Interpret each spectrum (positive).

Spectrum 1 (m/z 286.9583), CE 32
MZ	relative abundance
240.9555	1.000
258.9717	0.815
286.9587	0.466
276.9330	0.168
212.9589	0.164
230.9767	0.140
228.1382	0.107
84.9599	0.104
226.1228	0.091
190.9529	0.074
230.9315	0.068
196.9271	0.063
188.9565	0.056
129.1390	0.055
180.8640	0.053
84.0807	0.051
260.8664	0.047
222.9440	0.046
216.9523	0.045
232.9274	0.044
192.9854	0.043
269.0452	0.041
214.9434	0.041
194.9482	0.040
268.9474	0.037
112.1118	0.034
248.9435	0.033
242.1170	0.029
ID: Reads as inorganic or metal-containing ion. Estimated probability 0.80. The spectrum may be mixed. Eluted at 0.5 min.

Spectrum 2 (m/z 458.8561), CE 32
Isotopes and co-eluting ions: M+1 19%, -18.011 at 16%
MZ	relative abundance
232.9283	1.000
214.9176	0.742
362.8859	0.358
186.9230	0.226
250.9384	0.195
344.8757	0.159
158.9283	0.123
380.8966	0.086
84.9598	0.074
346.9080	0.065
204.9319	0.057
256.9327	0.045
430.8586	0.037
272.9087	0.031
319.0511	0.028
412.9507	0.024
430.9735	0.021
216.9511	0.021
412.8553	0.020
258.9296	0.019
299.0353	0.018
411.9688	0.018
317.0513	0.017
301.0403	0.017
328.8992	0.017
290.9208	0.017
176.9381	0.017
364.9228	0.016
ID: Reads as inorganic or metal-containing ion. Estimated probability 0.80. Eluted at 0.5 min.

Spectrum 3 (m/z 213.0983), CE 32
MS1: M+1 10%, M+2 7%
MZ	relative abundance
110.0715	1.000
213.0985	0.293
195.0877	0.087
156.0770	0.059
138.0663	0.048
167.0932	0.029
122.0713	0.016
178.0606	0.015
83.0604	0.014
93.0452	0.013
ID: [M+H]+ of C8H12N4O3; a weak lead is Histidylglycine, NC(Cc1c[nH]cn1)C(=O)NCC(=O)O or something close to it. Class: Carboxylic acids and derivatives. Estimated probability 0.68. Eluted at 0.5 min.
Peaks:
213.0985 C8H13N4O3+ (precursor)
195.0877 C8H11N4O2+ loss of H2O
156.0770 C6H10N3O2+ loss of C2H3NO
138.0663 C6H8N3O+ loss of C2H5NO2
110.0715 C5H8N3+
Possible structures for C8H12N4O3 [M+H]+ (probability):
Histidylglycine, NC(Cc1c[nH]cn1)C(=O)NCC(=O)O: 0.68
not listed: 0.32

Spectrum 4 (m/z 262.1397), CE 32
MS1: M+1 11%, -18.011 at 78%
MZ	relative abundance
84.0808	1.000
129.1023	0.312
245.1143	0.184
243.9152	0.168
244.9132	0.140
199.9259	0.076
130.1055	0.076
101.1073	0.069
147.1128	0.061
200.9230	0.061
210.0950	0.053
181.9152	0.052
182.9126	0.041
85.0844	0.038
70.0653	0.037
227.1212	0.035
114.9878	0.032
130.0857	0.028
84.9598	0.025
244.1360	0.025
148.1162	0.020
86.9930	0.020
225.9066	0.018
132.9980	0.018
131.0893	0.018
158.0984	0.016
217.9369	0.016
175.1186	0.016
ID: Mass differences fit NH3 to 245.1143. Tentative formulas, best first: C10H20N3O5+, score 0.95. If right, neutral C10H19N3O5, [M+H]+. Assuming C10H20N3O5+: peaks explained: 245.1143 C10H17N2O5+, 147.1128 C6H15N2O2+, 129.1023 C6H13N2O+, 101.1073 C5H13N2+, 84.0808 C5H10N+. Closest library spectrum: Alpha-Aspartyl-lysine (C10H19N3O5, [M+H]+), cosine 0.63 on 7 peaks; too weak to name it. Eluted at 0.5 min.

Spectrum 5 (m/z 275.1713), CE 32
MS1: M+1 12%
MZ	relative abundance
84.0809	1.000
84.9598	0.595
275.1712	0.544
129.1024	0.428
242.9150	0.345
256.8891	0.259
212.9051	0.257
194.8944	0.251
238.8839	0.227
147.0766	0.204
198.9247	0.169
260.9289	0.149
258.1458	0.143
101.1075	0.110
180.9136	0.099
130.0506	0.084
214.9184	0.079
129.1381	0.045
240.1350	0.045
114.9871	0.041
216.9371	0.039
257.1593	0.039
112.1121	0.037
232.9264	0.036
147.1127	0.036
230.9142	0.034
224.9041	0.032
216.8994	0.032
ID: Likely formula C11H22N4O4 ([M+H]+, ion C11H23N4O4+). Eluted at 0.5 min.

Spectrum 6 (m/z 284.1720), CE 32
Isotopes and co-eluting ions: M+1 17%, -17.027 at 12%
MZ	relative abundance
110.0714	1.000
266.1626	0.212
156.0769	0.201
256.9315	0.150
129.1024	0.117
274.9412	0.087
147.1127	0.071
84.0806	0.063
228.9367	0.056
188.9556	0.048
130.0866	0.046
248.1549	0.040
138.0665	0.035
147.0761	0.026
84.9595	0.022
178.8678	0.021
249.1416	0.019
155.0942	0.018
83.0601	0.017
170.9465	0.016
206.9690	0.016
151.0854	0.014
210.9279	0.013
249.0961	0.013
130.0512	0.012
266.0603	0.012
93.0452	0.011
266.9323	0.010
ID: [M+H]+ of C12H21N5O3; a weak lead is Histidinyl-Lysine, NCCCCC(NC(=O)C(N)Cc1c[nH]cn1)C(=O)O or something close to it. Class: Carboxylic acids and derivatives. Estimated probability 0.52. Eluted at 0.5 min.
Peaks:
156.0769 C6H10N3O2+
147.1127 C6H15N2O2+
130.0866 C6H12NO2+
129.1024 C6H13N2O+
110.0714 C5H8N3+
84.0806 C5H10N+
Possible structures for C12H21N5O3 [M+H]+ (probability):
Histidinyl-Lysine, NCCCCC(NC(=O)C(N)Cc1c[nH]cn1)C(=O)O: 0.52
not listed: 0.48

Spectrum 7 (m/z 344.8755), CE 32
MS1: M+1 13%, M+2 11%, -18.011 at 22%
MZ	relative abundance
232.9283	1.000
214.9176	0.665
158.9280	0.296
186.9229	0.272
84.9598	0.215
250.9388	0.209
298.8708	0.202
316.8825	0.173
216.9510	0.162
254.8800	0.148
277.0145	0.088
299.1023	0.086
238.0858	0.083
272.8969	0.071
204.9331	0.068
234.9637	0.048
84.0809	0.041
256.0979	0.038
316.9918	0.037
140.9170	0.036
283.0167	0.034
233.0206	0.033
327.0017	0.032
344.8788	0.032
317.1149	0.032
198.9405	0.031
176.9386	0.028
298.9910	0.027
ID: Reads as inorganic or metal-containing ion. Estimated probability 0.80. Eluted at 0.5 min.

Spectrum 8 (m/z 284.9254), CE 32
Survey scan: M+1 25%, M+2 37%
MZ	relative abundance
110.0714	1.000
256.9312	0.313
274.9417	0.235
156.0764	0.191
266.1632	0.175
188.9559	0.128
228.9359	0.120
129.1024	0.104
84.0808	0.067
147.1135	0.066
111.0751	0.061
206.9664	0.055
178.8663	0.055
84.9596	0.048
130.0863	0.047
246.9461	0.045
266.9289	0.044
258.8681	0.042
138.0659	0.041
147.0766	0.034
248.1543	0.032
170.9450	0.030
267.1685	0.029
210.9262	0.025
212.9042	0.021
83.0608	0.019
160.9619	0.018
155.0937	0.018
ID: Mass differences fit CO to 256.9312. Fragments with one fitting formula: 84.0808 C5H10N+. No formula scored well. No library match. Eluted at 0.5 min.

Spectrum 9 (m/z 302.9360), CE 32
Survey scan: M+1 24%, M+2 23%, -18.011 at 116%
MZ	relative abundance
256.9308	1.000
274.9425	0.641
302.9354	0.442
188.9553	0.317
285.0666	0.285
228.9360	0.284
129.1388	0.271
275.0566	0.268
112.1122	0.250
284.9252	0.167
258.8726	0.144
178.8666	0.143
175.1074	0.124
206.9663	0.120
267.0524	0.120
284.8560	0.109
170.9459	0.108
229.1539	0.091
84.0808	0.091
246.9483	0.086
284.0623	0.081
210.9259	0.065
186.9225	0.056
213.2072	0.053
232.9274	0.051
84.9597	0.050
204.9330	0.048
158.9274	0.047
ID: Mass differences fit H2O to 284.9252, CH2O2 to 256.9308, C2H2O3 to 228.9360. Fragments with one fitting formula: 84.0808 C5H10N+. No formula scored well. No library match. Eluted at 0.5 min.

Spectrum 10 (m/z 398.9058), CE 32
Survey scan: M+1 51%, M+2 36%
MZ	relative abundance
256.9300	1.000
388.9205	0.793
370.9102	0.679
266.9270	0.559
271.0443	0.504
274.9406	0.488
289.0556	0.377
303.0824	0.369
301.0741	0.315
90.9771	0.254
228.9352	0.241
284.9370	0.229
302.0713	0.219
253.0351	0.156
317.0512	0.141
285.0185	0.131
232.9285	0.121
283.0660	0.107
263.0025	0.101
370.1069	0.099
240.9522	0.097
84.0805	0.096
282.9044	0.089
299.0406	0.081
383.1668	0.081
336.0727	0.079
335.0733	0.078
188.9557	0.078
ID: Reads as inorganic or metal-containing ion. A better scan would help confirm this. Estimated probability 0.78. Eluted at 0.5 min.

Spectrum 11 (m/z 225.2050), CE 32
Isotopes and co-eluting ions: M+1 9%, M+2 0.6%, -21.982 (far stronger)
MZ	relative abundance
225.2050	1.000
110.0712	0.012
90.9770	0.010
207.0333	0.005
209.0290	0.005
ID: Reads as siloxane background ion. A better scan would help confirm this. Estimated probability 0.93. Eluted at 0.5 min.

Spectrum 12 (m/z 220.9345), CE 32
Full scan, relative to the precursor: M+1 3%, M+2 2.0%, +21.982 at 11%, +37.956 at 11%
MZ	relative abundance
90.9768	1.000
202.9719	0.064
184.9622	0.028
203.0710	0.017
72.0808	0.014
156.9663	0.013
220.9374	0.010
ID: Reads as inorganic or metal-containing ion. Estimated probability 0.65. Eluted at 0.5 min.

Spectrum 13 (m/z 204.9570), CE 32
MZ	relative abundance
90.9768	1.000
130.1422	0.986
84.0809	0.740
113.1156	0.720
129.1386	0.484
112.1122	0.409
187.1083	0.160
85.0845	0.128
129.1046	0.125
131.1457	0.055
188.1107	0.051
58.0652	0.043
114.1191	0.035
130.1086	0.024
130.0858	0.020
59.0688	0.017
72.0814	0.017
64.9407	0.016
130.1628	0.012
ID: No formula scored well. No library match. The spectrum may be mixed. Eluted at 0.5 min.

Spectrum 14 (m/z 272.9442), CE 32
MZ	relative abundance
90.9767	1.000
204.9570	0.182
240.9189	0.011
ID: Reads as inorganic or metal-containing ion. Estimated probability 0.80. Eluted at 0.5 min.

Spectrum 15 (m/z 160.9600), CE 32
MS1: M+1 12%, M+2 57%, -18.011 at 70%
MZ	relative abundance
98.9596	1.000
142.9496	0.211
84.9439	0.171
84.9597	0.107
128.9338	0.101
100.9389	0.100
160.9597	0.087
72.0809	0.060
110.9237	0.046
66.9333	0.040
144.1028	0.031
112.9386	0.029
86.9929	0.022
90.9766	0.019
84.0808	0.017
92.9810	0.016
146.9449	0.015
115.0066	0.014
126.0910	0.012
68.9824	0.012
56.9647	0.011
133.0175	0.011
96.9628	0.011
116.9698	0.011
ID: Reads as inorganic or metal-containing ion. Estimated probability 0.80. Eluted at 0.5 min.

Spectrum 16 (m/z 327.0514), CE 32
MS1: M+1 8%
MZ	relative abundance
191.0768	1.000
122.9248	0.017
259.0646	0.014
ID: Reads as inorganic or metal-containing ion. A better scan would help confirm this. Estimated probability 0.78. Eluted at 0.6 min.

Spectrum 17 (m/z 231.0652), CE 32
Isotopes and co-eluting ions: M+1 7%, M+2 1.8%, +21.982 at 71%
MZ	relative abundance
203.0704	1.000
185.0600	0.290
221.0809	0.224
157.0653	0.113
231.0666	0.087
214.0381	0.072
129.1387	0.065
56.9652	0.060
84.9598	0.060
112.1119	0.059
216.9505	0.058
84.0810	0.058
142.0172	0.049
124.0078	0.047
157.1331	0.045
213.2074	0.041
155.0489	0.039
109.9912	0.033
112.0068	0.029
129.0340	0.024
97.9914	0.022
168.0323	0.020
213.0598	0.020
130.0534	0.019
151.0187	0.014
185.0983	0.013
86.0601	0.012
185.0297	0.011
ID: Ion formula probably C13H11O4+. The call may need more than this one scan. Estimated probability 0.83. Eluted at 0.6 min.
Peaks:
231.0666 C13H11O4+ (precursor)
203.0704 C12H11O3+ loss of CO
185.0600 C12H9O2+ loss of CH2O2
157.0653 C11H9O+ loss of C2H2O3

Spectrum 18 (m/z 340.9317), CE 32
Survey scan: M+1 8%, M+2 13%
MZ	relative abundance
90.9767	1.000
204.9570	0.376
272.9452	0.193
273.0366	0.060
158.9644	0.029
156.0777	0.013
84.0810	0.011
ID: Reads as inorganic or metal-containing ion. Estimated probability 0.80. Eluted at 0.6 min.

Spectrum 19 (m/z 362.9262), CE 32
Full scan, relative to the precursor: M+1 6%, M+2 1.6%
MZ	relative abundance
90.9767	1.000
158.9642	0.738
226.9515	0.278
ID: Reads as inorganic or metal-containing ion. Estimated probability 0.80. Eluted at 0.6 min.

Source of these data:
Acquired on: Thermo Q Exactive HF-X Orbitrap
Run type: pooled QC
Run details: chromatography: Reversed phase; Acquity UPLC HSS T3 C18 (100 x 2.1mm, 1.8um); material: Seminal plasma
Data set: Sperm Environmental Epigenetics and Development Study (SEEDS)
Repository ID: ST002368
